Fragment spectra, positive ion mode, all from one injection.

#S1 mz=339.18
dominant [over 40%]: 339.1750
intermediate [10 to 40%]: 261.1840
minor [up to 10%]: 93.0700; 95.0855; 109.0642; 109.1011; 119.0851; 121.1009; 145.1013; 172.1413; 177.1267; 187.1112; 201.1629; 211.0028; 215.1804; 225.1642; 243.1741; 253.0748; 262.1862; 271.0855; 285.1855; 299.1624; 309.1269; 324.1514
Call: Low-mass fragments fit 145.1013 C11H13+, 121.1009 C9H13+, 119.0851 C9H11+, 109.1011 C8H13+, 95.0855 C7H11+, 93.0700 C7H9+. tR 543 s.

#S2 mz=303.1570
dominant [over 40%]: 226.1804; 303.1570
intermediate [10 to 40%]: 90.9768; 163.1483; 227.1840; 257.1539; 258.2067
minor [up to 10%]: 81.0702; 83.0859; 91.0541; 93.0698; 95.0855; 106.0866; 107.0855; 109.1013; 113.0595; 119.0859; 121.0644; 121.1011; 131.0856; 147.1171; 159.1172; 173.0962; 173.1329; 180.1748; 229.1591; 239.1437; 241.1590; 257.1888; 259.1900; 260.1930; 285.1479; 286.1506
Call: Low-mass fragments fit 173.1329 C13H17+, 163.1483 C12H19+, 159.1172 C12H15+, 131.0856 C10H11+, 121.1011 C9H13+, 119.0859 C9H11+, 107.0855 C8H11+, 106.0866 C4H12NO2+, 95.0855 C7H11+, 91.0541 C7H7+. tR 545 s.

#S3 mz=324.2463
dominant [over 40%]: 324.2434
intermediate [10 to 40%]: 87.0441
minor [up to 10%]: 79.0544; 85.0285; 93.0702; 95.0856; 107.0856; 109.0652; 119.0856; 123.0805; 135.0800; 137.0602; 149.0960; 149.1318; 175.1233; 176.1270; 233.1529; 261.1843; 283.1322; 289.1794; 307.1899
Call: Low-mass fragments fit 149.1318 C11H17+, 123.0805 C8H11O+, 119.0856 C9H11+, 109.0652 C7H9O+, 107.0856 C8H11+, 95.0856 C7H11+, 93.0702 C7H9+, 87.0441 C4H7O2+, 85.0285 C4H5O2+, 79.0544 C6H7+. tR 557 s.

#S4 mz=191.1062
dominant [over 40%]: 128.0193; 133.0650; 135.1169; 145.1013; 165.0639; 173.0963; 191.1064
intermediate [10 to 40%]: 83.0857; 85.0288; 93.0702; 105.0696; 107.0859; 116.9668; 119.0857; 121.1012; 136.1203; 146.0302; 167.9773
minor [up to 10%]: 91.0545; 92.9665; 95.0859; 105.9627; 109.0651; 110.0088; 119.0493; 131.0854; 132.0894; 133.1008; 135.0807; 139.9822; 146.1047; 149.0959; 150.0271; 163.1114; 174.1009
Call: Low-mass fragments fit 145.1013 C11H13+, 135.1169 C10H15+, 135.0807 C9H11O+, 133.1008 C10H13+, 131.0854 C10H11+, 121.1012 C9H13+, 119.0857 C9H11+, 109.0651 C7H9O+, 107.0859 C8H11+, 105.0696 C8H9+, 95.0859 C7H11+, 93.0702 C7H9+, 91.0545 C7H7+, 85.0288 C4H5O2+, 83.0857 C6H11+. tR 560 s.

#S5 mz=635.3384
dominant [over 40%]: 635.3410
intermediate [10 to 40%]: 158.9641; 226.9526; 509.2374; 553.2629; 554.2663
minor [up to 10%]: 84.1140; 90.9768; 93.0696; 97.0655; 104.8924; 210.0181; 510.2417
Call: Low-mass fragments fit 97.0655 C6H9O+, 93.0696 C7H9+. tR 566 s.

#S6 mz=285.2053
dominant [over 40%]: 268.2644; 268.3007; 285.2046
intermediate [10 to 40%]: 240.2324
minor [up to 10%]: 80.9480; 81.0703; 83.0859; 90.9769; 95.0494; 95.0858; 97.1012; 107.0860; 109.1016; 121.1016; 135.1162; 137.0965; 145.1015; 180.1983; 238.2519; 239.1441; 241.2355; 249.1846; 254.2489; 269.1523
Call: Low-mass fragments fit 135.1162 C10H15+, 121.1016 C9H13+, 109.1016 C8H13+, 107.0860 C8H11+, 97.1012 C7H13+, 95.0858 C7H11+, 95.0494 C6H7O+, 83.0859 C6H11+, 81.0703 C6H9+. tR 569 s.

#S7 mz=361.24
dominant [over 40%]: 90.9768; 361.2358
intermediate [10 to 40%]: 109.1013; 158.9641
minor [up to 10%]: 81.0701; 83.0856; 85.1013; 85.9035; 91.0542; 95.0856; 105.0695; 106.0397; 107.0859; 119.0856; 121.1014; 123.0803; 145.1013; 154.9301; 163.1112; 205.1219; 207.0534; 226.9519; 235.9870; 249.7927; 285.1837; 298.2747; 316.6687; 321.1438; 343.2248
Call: Low-mass fragments fit 145.1013 C11H13+, 121.1014 C9H13+, 119.0856 C9H11+, 109.1013 C8H13+, 107.0859 C8H11+, 106.0397 C5H4N3+, 105.0695 C8H9+, 95.0856 C7H11+, 91.0542 C7H7+, 85.1013 C6H13+, 83.0856 C6H11+, 81.0701 C6H9+. tR 570 s.

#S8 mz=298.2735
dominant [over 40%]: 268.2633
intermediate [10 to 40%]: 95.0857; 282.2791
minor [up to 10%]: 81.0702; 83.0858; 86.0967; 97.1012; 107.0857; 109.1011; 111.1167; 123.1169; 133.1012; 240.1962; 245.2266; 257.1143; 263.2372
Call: Low-mass fragments fit 109.1011 C8H13+, 97.1012 C7H13+, 95.0857 C7H11+, 86.0967 C5H12N+, 83.0858 C6H11+, 81.0702 C6H9+. tR 571 s.

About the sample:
Source given for the study: environmental samples
MS platform: Q Exactive
Preparation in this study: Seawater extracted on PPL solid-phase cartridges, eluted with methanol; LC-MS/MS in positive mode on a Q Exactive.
Method: positive mode
Material: seawater dissolved organic matter
Extract: PPL solid-phase extraction
Dataset: Marine DOM Hawaii K-Bay Survey
Accession: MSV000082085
